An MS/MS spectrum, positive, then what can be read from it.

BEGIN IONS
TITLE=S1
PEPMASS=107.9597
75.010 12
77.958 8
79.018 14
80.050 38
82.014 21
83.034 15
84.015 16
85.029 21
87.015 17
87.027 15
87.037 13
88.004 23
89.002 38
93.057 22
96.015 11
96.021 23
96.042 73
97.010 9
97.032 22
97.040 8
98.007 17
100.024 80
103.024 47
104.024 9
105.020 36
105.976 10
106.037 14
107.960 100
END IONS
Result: No annotation. Eluted at 0.4 min.

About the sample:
Species: Homo sapiens
Instrument: Q Exactive
Method: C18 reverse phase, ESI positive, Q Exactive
Extract: methanol-water (1:1)
Material: tooth powder
Clinical group: no disease reported
Study: phase2 1000 teeth
